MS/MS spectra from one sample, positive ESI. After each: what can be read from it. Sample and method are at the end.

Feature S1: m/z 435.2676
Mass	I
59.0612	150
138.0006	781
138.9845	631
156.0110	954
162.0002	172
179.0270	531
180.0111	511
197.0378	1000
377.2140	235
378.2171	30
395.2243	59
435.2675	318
Small ions: 59.0612 C2H7N2+. Formula candidates: C24H39N2O3S+ (score 0.20, explains 85%). Elutes at 6.5 min.

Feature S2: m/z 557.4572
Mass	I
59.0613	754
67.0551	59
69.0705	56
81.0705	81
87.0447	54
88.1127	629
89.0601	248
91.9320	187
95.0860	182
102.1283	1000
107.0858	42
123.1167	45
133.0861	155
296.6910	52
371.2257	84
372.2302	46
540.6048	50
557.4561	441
Small ions: 102.1283 C6H16N+, 95.0860 C7H11+, 89.0601 C4H9O2+, 88.1127 C5H14N+, 87.0447 C4H7O2+, 81.0705 C6H9+, 69.0705 C5H9+, 67.0551 C5H7+, 59.0613 C2H7N2+. Elutes at 5.9 min.

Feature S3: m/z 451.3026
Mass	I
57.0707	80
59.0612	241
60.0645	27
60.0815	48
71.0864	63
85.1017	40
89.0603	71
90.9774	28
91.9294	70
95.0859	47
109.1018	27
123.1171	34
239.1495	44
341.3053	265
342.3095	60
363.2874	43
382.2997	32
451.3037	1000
Best ion formula, uncertain: C24H44NaO6+. Elutes at 6.8 min.
Assigned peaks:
m/z 451.3037 C24H44NaO6+ (precursor)
m/z 363.2874 C21H40NaO3+ loss of C3H4O3
m/z 341.3053 C21H41O3+ loss of C3H3NaO3
m/z 239.1495 C10H23O6+
m/z 123.1171 C9H15+
m/z 109.1018 C8H13+
m/z 95.0859 C7H11+
m/z 85.1017 C6H13+
m/z 71.0864 C5H11+
m/z 57.0707 C4H9+

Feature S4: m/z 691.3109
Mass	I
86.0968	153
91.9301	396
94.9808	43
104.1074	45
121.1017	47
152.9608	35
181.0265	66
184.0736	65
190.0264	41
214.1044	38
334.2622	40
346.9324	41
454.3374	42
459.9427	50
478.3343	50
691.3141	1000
Small ions: 121.1017 C9H13+, 104.1074 C5H14NO+, 86.0968 C5H12N+. Elutes at 6.7 min.

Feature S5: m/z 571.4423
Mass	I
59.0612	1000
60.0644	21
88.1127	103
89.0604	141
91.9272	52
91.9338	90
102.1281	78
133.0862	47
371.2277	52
Small ions: 102.1281 C6H16N+, 89.0604 C4H9O2+, 88.1127 C5H14N+, 59.0612 C2H7N2+. Elutes at 6.0 min.

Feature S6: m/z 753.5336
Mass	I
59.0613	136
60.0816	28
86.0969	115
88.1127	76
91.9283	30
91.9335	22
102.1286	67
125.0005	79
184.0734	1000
Small ions: 102.1286 C6H16N+, 88.1127 C5H14N+, 86.0969 C5H12N+, 59.0613 C2H7N2+. Elutes at 6.0 min.

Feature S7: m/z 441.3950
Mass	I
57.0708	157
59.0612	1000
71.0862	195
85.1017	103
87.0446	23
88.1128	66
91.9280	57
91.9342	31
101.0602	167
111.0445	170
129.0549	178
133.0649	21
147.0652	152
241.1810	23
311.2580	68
C27H53O4+; most likely C27H52O4 as [M+H]+. No structure assigned. (p = 0.90). Elutes at 6.0 min.
Chance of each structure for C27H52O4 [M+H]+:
CCCCCCCCCCCCCOC(=O)CCCCC(=O)OCCCCCCCC (in silico) (0.14)
other (0.86)
Assigned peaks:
m/z 311.2580 C19H35O3+ loss of C8H18O
m/z 147.0652 C6H11O4+
m/z 129.0549 C6H9O3+
m/z 111.0445 C6H7O2+
m/z 101.0602 C5H9O2+
m/z 85.1017 C6H13+
m/z 71.0862 C5H11+
m/z 57.0708 C4H9+

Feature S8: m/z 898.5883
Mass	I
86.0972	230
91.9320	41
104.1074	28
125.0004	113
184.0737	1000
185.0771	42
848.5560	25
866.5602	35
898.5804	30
Probably PC 44:10;O, C52H84NO9P, as [M+H]+. (p = 0.84). Elutes at 6.7 min.
Assigned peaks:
m/z 125.0004 C2H6O4P+
m/z 86.0972 C5H12N+

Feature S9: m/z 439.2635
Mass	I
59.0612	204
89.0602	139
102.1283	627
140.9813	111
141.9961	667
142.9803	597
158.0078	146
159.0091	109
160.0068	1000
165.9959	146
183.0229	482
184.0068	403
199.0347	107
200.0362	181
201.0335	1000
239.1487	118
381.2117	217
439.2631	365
Small ions: 102.1283 C6H16N+, 89.0602 C4H9O2+, 59.0612 C2H7N2+. Elutes at 6.5 min.

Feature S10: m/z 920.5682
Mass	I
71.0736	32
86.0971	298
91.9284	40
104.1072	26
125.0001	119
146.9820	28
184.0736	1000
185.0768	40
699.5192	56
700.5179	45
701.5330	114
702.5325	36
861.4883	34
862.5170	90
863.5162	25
Best ion formula, uncertain: C50H83NO12P+. (p = 0.61). Elutes at 6.6 min.
Chance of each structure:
CCC=CCC=CCC=CCC=CCC=CCC=CCCC(=O)OCC(COP(=O)(O)OCC[N+](C)(C)C)OC(=O)CCCC=CCC1C(O)CC(O)OC1C=CC(O)CCCCC as [M+H]+ (0.05)
CCC=CCC=CCC=CCC=CCC=CCC=CCCC(=O)OCC(COP(=O)(O)OCC[N+](C)(C)C)OC(=O)CCCCC(=O)CC1C(O)CC(O)C1C=CC(O)CCCCC as [M+H]+ (0.04)
CCC=CCC=CCC=CCC=CCC=CCC=CCCC(=O)OC(COC(=O)CCCC=CCC1C(O)CC(O)OC1C=CC(O)CCCCC)COP(=O)([O-])OCC[N+](C)(C)C as [M+H]+ (0.03)
other (0.88)
Assigned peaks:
m/z 125.0001 C2H6O4P+
m/z 86.0971 C5H12N+

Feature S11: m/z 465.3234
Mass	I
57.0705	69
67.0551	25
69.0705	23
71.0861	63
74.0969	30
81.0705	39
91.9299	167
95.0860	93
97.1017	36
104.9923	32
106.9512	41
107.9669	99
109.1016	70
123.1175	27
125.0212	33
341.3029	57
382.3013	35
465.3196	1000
Small ions: 123.1175 C9H15+, 109.1016 C8H13+, 97.1017 C7H13+, 95.0860 C7H11+, 81.0705 C6H9+, 74.0969 C4H12N+, 71.0861 C5H11+, 69.0705 C5H9+, 67.0551 C5H7+, 57.0705 C4H9+. Elutes at 6.7 min.

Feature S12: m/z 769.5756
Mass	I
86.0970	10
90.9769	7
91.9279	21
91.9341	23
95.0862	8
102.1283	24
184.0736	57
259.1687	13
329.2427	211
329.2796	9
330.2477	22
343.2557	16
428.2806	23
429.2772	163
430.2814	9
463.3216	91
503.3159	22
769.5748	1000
Best ion formula, uncertain: C44H82O8P+. Another ion of the same compound would help confirm this. (p = 0.55). Elutes at 6.6 min.
Assigned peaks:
m/z 769.5748 C44H82O8P+ (precursor)
m/z 503.3159 C26H48O7P+
m/z 463.3216 C24H48O6P+
m/z 429.2772 C23H42O5P+
m/z 259.1687 C17H23O2+

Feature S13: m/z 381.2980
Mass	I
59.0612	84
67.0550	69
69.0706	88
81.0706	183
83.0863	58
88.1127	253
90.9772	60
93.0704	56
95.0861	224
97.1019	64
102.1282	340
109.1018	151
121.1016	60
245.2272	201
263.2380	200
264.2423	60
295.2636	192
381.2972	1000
C21H42NaO4+; most likely C21H42O4 as [M+Na]+. No structure assigned. (p = 0.75). Elutes at 6.4 min.
Assigned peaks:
m/z 381.2972 C21H42NaO4+ (precursor)
m/z 263.2380 C18H31O+ loss of C3H11NaO3
m/z 245.2272 C18H29+ loss of C3H13NaO4
m/z 121.1016 C9H13+
m/z 109.1018 C8H13+
m/z 97.1019 C7H13+
m/z 95.0861 C7H11+
m/z 93.0704 C7H9+
m/z 83.0863 C6H11+
m/z 81.0706 C6H9+
m/z 69.0706 C5H9+
m/z 67.0550 C5H7+

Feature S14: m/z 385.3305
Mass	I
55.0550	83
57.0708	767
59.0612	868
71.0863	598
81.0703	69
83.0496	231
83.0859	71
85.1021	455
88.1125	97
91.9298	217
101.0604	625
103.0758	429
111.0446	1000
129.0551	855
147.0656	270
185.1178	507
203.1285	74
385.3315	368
C23H45O4+; most likely C23H44O4 as [M+H]+. No structure assigned. (p = 0.77). Elutes at 6.3 min.
Chance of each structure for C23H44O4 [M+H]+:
CCCCCCCCCCCCCOC(=O)CCCCC(=O)OCC(C)C (in silico) (0.08)
CCCCCCCCCCCCCOC(=O)CCCCC(=O)OCCCC (in silico) (0.03)
other (0.89)
Assigned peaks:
m/z 385.3315 C23H45O4+ (precursor)
m/z 203.1285 C10H19O4+ loss of C13H26
m/z 185.1178 C10H17O3+
m/z 147.0656 C6H11O4+
m/z 129.0551 C6H9O3+
m/z 111.0446 C6H7O2+
m/z 103.0758 C5H11O2+
m/z 101.0604 C5H9O2+
m/z 85.1021 C6H13+
m/z 83.0859 C6H11+
m/z 83.0496 C5H7O+
m/z 81.0703 C6H9+
m/z 71.0863 C5H11+
m/z 57.0708 C4H9+
m/z 55.0550 C4H7+

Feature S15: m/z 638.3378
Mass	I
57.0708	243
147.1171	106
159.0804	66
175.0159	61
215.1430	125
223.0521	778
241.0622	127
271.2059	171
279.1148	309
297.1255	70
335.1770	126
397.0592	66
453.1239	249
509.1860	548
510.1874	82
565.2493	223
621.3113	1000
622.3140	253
[M+NH4]+ of C33H50O7P2; best candidate, uncertain: CC(C)(C)c1ccc(OP2OCC3(CO2)COP(=O)(Oc2ccc(C(C)(C)C)cc2C(C)(C)C)OC3)c(C(C)(C)C)c1. (p = 0.55). Elutes at 6.7 min.
Chance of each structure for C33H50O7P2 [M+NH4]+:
CC(C)(C)c1ccc(OP2OCC3(CO2)COP(=O)(Oc2ccc(C(C)(C)C)cc2C(C)(C)C)OC3)c(C(C)(C)C)c1 (0.55)
other (0.45)
Assigned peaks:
m/z 621.3113 C33H51O7P2+ loss of NH3
m/z 565.2493 C29H43O7P2+ loss of C4H11N
m/z 509.1860 C25H35O7P2+ loss of C8H19N
m/z 453.1239 C21H27O7P2+ loss of C12H27N
m/z 397.0592 C17H19O7P2+
m/z 297.1255 C15H22O4P+
m/z 271.2059 C19H27O+
m/z 241.0622 C11H14O4P+
m/z 223.0521 C11H12O3P+
m/z 215.1430 C15H19O+
m/z 175.0159 C6H8O4P+
m/z 159.0804 C11H11O+
m/z 147.1171 C11H15+
m/z 57.0708 C4H9+

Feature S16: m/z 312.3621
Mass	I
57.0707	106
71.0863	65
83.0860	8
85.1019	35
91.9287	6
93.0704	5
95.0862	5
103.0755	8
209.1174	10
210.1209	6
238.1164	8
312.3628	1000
Best ion formula, uncertain: C21H46N+. (p = 0.76). Elutes at 6.7 min.
Assigned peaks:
m/z 312.3628 C21H46N+ (precursor)
m/z 85.1019 C6H13+
m/z 83.0860 C6H11+
m/z 71.0863 C5H11+
m/z 57.0707 C4H9+

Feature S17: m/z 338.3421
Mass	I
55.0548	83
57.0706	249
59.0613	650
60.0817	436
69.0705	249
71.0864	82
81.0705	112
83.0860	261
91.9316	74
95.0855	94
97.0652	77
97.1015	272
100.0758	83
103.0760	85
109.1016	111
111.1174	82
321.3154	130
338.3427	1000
C22H44NO+; most likely C22H43NO as [M+H]+. No structure assigned. (p = 0.80). Elutes at 6.5 min.
Assigned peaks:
m/z 338.3427 C22H44NO+ (precursor)
m/z 321.3154 C22H41O+ loss of NH3
m/z 111.1174 C8H15+
m/z 109.1016 C8H13+
m/z 100.0758 C5H10NO+
m/z 97.1015 C7H13+
m/z 97.0652 C6H9O+
m/z 95.0855 C7H11+
m/z 83.0860 C6H11+
m/z 81.0705 C6H9+
m/z 71.0864 C5H11+
m/z 69.0705 C5H9+
m/z 60.0817 C3H10N+
m/z 57.0706 C4H9+
m/z 55.0548 C4H7+

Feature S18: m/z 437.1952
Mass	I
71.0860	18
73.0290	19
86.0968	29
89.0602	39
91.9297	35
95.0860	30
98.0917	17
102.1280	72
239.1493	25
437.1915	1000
Small ions: 102.1280 C6H16N+, 95.0860 C7H11+, 89.0602 C4H9O2+, 86.0968 C5H12N+, 73.0290 C3H5O2+, 71.0860 C5H11+. Elutes at 6.7 min.

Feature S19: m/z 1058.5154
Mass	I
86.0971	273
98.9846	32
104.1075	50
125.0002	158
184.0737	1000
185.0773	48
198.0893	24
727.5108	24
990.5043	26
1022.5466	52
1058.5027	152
Small ions: 104.1075 C5H14NO+, 86.0971 C5H12N+. Elutes at 6.7 min.

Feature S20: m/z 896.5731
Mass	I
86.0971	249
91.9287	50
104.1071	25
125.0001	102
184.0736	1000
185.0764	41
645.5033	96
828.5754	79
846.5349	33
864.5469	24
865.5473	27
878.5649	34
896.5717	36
A weak lead: PC 44:11;O, C52H82NO9P, [M+H]+. A better scan would help confirm this. (p = 0.67). Elutes at 6.5 min.
Assigned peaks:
m/z 645.5033 C40H70O4P+
m/z 125.0001 C2H6O4P+
m/z 86.0971 C5H12N+

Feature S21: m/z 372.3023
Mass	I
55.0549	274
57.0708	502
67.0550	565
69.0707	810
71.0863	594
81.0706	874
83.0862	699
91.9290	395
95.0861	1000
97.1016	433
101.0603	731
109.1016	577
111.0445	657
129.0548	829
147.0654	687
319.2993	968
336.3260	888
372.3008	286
Neutral losses: HCl to 336.3260. Small ions: 109.1016 C8H13+, 97.1016 C7H13+, 95.0861 C7H11+, 83.0862 C6H11+, 81.0706 C6H9+, 71.0863 C5H11+, 69.0707 C5H9+, 67.0550 C5H7+, 57.0708 C4H9+, 55.0549 C4H7+. Elutes at 6.2 min.

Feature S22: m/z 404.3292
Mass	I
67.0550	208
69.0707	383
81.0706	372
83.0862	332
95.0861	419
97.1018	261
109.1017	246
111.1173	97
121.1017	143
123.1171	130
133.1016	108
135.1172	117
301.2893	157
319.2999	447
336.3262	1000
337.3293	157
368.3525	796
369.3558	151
Best ion formula, uncertain: C23H47ClNO2+. (p = 0.52). Elutes at 6.2 min.
Assigned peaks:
m/z 368.3525 C23H46NO2+ loss of HCl
m/z 336.3262 C22H42NO+ loss of CH5ClO
m/z 135.1172 C10H15+
m/z 133.1016 C10H13+
m/z 123.1171 C9H15+
m/z 121.1017 C9H13+
m/z 111.1173 C8H15+
m/z 109.1017 C8H13+
m/z 97.1018 C7H13+
m/z 95.0861 C7H11+
m/z 83.0862 C6H11+
m/z 81.0706 C6H9+
m/z 69.0707 C5H9+
m/z 67.0550 C5H7+

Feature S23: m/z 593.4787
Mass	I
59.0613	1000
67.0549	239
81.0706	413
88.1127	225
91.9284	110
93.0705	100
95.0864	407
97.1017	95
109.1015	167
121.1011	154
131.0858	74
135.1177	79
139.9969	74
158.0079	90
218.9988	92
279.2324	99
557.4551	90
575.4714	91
Best ion formula, uncertain: C36H65O6+. Another ion of the same compound would help confirm this. (p = 0.83). Elutes at 6.0 min.
Assigned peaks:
m/z 575.4714 C36H63O5+ loss of H2O
m/z 557.4551 C36H61O4+ loss of 2 H2O
m/z 279.2324 C18H31O2+
m/z 135.1177 C10H15+
m/z 131.0858 C10H11+
m/z 121.1011 C9H13+
m/z 109.1015 C8H13+
m/z 97.1017 C7H13+
m/z 95.0864 C7H11+
m/z 93.0705 C7H9+
m/z 81.0706 C6H9+
m/z 67.0549 C5H7+

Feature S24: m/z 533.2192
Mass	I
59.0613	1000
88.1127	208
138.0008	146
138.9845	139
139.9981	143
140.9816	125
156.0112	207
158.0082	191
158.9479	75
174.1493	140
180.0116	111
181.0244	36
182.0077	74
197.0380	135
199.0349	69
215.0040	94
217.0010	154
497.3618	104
Small ions: 88.1127 C5H14N+, 59.0613 C2H7N2+. Elutes at 6.0 min.

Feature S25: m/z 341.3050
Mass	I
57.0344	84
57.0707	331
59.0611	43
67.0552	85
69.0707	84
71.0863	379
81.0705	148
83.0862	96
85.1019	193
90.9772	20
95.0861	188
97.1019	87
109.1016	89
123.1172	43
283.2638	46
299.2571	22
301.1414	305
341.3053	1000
Best ion formula, uncertain: C21H41O3+. (p = 0.79). Elutes at 6.6 min.
Assigned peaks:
m/z 341.3053 C21H41O3+ (precursor)
m/z 283.2638 C18H35O2+ loss of C3H6O
m/z 123.1172 C9H15+
m/z 109.1016 C8H13+
m/z 97.1019 C7H13+
m/z 95.0861 C7H11+
m/z 85.1019 C6H13+
m/z 83.0862 C6H11+
m/z 81.0705 C6H9+
m/z 71.0863 C5H11+
m/z 69.0707 C5H9+
m/z 67.0552 C5H7+
m/z 57.0707 C4H9+
m/z 57.0344 C3H5O+

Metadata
Sample origin: Homo sapiens
Instrument: Q-Exactive
Preparation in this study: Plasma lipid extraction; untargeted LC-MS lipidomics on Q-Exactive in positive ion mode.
Clinical group: normal control
Method: positive mode LC-MS, Q-Exactive
Material: plasma
Dataset: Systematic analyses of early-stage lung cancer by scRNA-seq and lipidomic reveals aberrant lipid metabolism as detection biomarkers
